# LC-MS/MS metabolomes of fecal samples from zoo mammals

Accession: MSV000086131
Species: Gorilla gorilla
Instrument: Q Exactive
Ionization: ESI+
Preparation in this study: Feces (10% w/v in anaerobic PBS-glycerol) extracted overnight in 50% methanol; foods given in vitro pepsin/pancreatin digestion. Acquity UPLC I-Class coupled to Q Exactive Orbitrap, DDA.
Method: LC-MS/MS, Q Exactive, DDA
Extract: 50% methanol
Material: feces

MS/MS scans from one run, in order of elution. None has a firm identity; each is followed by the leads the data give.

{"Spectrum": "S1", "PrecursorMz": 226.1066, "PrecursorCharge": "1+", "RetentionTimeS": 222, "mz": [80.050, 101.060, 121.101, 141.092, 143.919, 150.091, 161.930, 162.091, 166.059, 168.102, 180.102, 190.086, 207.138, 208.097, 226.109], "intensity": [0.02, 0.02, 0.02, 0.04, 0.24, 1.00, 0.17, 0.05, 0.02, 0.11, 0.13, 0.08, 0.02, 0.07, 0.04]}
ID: Likely formula C11H15NO4 ([M+H]+, ion C11H16NO4+). Confidence 0.90.
Fragment ions: m/z 150.091 C9H12NO+ loss of C2H4O3 | m/z 162.091 C10H12NO+ loss of CH2O2 + H2O | m/z 168.102 C9H14NO2+ loss of C2H2O2 | m/z 180.102 C10H14NO2+ loss of CH2O2 | m/z 190.086 C11H12NO2+ loss of 2 H2O | m/z 208.097 C11H14NO3+ loss of H2O | m/z 226.109 precursor

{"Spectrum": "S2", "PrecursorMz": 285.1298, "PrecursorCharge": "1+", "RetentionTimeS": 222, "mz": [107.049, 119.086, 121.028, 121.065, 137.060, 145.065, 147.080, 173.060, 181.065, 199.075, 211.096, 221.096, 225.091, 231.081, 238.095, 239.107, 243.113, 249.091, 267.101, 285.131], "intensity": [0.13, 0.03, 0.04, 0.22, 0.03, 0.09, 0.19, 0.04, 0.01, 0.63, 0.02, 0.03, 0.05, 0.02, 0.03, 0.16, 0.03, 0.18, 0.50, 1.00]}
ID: Probably not a sample metabolite as such: calcium adduct ion, CaC12H25N2OS+. Confidence 0.51.

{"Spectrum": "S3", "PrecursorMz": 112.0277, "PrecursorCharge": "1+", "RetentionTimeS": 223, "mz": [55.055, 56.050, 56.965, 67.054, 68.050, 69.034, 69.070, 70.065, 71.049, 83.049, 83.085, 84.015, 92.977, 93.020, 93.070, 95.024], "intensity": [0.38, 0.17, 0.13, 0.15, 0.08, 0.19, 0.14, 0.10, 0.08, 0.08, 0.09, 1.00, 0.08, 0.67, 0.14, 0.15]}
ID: Fragments with one fitting formula: 95.024 C4H3N2O+.

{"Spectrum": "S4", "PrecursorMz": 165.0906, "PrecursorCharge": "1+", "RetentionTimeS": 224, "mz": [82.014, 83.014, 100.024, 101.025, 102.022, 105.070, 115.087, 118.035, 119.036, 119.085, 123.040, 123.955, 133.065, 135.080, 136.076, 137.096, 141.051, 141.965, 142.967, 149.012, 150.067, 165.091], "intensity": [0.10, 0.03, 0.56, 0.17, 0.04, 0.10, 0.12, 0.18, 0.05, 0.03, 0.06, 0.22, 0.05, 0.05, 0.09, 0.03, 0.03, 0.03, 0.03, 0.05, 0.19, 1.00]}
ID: Composition C10H13O2+; not identified further. This scan alone may not settle the call.

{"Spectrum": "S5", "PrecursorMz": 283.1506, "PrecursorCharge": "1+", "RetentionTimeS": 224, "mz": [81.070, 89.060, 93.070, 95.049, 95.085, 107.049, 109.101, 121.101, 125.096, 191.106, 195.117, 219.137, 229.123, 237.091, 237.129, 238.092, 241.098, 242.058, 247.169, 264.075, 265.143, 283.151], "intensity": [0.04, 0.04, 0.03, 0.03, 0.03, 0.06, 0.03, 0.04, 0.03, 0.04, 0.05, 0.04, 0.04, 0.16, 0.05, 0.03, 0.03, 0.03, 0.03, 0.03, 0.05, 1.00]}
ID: Best ion formula, uncertain: C13H24NaO5+. This ion alone may not settle the call.

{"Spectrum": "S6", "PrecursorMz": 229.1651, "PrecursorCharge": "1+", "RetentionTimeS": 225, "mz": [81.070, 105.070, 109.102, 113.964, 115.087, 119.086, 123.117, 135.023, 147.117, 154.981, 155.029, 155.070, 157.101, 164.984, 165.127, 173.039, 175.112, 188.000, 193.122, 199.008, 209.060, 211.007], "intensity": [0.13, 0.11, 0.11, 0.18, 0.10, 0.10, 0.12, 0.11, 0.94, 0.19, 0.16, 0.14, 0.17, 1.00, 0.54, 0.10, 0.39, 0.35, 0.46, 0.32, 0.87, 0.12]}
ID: Composition C10H21N4O2+; not identified further. This scan alone may not settle the call. Much of the strong signal is not assigned to this ion.

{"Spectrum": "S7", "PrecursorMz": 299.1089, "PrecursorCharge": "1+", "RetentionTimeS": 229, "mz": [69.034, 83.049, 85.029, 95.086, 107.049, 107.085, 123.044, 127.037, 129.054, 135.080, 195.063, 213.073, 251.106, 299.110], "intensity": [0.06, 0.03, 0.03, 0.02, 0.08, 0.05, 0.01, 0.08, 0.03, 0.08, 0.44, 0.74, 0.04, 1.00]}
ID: [M+Na]+ of C12H20O7, probably 3R-[3R-(3R-Hydroxybutyryloxy)-butyryloxy)buteric acid, CC(O)CC(=O)OC(C)CC(=O)OC(C)CC(=O)O. Confidence 0.70.
Fragment ions: m/z 69.034 C4H5O+ | m/z 85.029 C4H5O2+ | m/z 107.049 C7H7O+ | m/z 107.085 C8H11+ | m/z 127.037 C4H8NaO3+ | m/z 129.054 C6H9O3+ | m/z 135.080 C9H11O+ | m/z 195.063 C8H12NaO4+ | m/z 213.073 C8H14NaO5+ loss of C4H6O2 | m/z 299.110 precursor
Candidates for C12H20O7 [M+Na]+, with the chance of each: 70% 3R-[3R-(3R-Hydroxybutyryloxy)-butyryloxy)buteric acid, CC(O)CC(=O)OC(C)CC(=O)OC(C)CC(=O)O | 30% none of these

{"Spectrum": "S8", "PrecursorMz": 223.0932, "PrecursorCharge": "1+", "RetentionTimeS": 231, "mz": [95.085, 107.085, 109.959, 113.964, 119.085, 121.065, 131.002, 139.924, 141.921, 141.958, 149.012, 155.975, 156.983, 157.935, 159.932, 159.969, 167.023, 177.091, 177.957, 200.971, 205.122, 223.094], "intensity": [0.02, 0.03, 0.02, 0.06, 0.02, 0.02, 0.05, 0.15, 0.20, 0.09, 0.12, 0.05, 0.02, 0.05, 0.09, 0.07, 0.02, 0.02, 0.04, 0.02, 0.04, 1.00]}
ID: Composition C10H16NaO4+; not identified further. This ion alone may not settle the call.

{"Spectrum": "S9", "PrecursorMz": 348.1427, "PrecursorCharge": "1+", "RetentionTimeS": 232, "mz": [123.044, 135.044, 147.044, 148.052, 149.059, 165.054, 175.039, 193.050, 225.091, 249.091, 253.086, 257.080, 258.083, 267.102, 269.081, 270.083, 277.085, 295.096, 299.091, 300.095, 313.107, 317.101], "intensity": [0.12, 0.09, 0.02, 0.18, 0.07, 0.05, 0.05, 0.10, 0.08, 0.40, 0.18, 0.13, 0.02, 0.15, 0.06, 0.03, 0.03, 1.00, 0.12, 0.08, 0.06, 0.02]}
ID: Likely formula C18H18O6 ([M+NH4]+, ion C18H22NO6+). Confidence 0.86.
Fragment ions: m/z 123.044 C7H7O2+ | m/z 135.044 C8H7O2+ | m/z 148.052 C9H8O2+• | m/z 149.059 C9H9O2+ | m/z 165.054 C9H9O3+ | m/z 175.039 C10H7O3+ | m/z 193.050 C10H9O4+ | m/z 225.091 C15H13O2+ | m/z 249.091 C17H13O2+ loss of CH9NO4 | m/z 253.086 C16H13O3+ loss of C2H9NO3 | m/z 257.080 C15H13O4+ loss of C3H9NO2 | m/z 267.102 C17H15O3+ loss of CH7NO3 | m/z 269.081 C16H13O4+ loss of C2H9NO2 | m/z 295.096 C18H15O4+ loss of 2 H2O + NH3 | m/z 299.091 C17H15O5+ loss of CH7NO | m/z 313.107 C18H17O5+ loss of H2O + NH3
Candidates for C18H18O6 [M+NH4]+, with the chance of each: 22% O=C(O)CCc1ccc(O)c(-c2cc(CCC(=O)O)ccc2O)c1 | 9% CC(=CC(=O)O)c1cc(C(C)=CC(=O)O)cc(C(C)=CC(=O)O)c1 | 69% none of these

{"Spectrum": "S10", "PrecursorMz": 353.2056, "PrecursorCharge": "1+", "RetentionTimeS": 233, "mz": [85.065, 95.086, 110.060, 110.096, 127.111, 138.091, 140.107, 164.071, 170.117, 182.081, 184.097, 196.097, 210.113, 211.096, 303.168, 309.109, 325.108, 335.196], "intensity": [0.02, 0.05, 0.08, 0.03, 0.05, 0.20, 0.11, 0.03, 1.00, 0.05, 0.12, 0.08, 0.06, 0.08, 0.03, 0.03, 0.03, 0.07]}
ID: Best ion formula, uncertain: C18H29N2O5+. This scan alone may not settle the call. Confidence 0.61.
Fragment ions: m/z 95.086 C7H11+ | m/z 110.060 C6H8NO+ | m/z 127.111 C8H15O+ | m/z 138.091 C8H12NO+ | m/z 140.107 C8H14NO+ | m/z 170.117 C9H16NO2+ | m/z 182.081 C9H12NO3+ | m/z 184.097 C9H14NO3+ | m/z 196.097 C10H14NO3+ | m/z 210.113 C11H16NO3+ | m/z 211.096 C11H15O4+ | m/z 335.196 C18H27N2O4+ loss of H2O

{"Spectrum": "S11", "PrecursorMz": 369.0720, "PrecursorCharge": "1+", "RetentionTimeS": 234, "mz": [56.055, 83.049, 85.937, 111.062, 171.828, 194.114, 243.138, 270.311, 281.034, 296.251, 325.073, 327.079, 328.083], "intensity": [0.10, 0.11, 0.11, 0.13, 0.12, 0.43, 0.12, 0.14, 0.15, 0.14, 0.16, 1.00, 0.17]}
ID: Best ion formula, uncertain: C18H18KO6+. This ion alone may not settle the call.

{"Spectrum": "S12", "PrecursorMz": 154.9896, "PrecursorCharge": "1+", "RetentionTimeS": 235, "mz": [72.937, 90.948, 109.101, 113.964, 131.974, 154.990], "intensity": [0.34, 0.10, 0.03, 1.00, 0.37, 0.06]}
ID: Reads as inorganic or metal-containing ion. Confidence 0.80.

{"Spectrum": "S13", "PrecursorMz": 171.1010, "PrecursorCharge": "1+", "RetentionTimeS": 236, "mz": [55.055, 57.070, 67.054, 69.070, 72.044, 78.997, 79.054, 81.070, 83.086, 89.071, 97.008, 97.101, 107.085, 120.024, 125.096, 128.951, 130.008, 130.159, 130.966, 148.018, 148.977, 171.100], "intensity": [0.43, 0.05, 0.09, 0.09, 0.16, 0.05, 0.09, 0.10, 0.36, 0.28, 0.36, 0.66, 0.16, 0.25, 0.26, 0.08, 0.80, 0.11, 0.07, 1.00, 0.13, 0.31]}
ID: Composition C9H15O3+; not identified further.

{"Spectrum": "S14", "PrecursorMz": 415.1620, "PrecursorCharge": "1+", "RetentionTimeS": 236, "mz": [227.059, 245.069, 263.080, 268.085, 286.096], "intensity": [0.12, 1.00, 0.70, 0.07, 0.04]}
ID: Likely Enalapril, CCOC(=O)C(CCc1ccccc1)NC(C)C(=O)N1CCCC1C(=O)O or a close isomer (C20H28N2O5, [M+K]+). This ion alone may not settle the call. Confidence 0.70.
Fragment ions: m/z 227.059 C11H12KN2O+ | m/z 245.069 C11H14KN2O2+ | m/z 263.080 C11H16KN2O3+

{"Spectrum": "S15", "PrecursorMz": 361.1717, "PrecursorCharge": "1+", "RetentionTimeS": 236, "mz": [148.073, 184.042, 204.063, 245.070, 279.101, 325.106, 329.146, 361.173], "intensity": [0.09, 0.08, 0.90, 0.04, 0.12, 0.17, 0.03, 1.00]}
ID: Best ion formula, uncertain: C17H26N2NaO5+. This ion alone may not settle the call. Confidence 0.54.
Fragment ions: m/z 148.073 C7H11NNaO+ | m/z 204.063 C9H11NNaO3+ | m/z 361.173 precursor

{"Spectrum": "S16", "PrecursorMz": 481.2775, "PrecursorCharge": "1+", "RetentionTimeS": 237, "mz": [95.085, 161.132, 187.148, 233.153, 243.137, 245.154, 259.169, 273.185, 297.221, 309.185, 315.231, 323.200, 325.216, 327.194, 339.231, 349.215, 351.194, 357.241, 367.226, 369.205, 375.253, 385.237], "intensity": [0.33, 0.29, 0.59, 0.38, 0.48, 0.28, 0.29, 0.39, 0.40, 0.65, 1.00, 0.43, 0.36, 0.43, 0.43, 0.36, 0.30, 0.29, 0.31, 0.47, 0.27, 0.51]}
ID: Best ion formula, uncertain: C26H41O8+. Confidence 0.76.
Fragment ions: m/z 95.085 C7H11+ | m/z 161.132 C12H17+ | m/z 187.148 C14H19+ | m/z 233.153 C15H21O2+ | m/z 243.137 C16H19O2+ | m/z 245.154 C16H21O2+ | m/z 259.169 C17H23O2+ | m/z 273.185 C18H25O2+ | m/z 297.221 C21H29O+ | m/z 315.231 C21H31O2+ | m/z 339.231 C23H31O2+ | m/z 351.194 C23H27O3+ | m/z 357.241 C23H33O3+ | m/z 367.226 C24H31O3+ | m/z 369.205 C23H29O4+ | m/z 375.253 C23H35O4+ | m/z 385.237 C24H33O4+ loss of C2H8O4

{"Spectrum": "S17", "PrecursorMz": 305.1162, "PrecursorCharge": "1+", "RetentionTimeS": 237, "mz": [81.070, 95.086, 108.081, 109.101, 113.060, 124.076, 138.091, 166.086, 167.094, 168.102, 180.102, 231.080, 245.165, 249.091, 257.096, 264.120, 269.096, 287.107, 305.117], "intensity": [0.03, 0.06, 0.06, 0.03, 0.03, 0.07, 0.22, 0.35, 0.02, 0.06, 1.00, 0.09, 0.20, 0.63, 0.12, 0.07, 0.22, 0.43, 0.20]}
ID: Mass differences fit H2O to 287.107, 2 H2O to 269.096. Fragments with one fitting formula: 138.091 C8H12NO+, 124.076 C7H10NO+, 108.081 C7H10N+, 95.086 C7H11+. Candidate ion formulas, none certain: C12H21N2O5S+, score 0.44.

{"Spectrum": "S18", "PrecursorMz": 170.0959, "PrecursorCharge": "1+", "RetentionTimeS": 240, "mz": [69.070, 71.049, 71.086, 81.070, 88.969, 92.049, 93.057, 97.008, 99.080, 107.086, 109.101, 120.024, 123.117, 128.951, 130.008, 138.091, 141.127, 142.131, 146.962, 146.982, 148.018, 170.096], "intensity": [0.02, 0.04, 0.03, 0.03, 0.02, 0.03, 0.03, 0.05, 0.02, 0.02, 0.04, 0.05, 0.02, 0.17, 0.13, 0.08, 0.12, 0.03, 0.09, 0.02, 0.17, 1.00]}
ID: Best ion formula, uncertain: C12H12N+.

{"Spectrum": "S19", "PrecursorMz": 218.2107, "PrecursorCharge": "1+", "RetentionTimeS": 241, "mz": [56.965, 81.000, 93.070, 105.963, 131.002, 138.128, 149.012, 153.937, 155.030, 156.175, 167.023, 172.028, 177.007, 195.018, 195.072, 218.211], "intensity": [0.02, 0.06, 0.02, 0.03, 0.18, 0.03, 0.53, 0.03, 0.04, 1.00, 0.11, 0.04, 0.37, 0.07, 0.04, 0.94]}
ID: Likely formula C12H27NO2 ([M+H]+, ion C12H28NO2+).

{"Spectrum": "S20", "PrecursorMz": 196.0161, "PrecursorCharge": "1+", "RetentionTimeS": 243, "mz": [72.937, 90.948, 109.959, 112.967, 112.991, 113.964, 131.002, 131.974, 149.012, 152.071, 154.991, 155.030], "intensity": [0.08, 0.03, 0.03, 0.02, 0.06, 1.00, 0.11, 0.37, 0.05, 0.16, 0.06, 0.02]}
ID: Probably not a sample metabolite as such: iron adduct ion, FeC6H10N3O+. Confidence 0.86.

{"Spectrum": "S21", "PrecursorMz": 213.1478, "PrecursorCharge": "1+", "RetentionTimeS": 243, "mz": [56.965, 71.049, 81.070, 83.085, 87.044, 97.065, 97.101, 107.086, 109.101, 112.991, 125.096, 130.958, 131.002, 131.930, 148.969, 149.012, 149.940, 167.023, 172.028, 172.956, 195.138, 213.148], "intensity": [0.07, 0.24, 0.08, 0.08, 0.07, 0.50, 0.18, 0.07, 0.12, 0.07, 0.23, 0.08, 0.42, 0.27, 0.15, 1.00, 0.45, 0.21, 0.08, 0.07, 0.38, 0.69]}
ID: Composition C12H21O3+; not identified further. Much of the strong signal is not assigned to this ion.

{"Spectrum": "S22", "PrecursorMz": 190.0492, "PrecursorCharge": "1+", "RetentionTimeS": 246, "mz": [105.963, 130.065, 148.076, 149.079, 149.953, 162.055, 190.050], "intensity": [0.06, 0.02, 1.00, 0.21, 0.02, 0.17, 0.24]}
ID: Composition C10H8NO3+; not identified further. Much of the strong signal is not assigned to this ion.
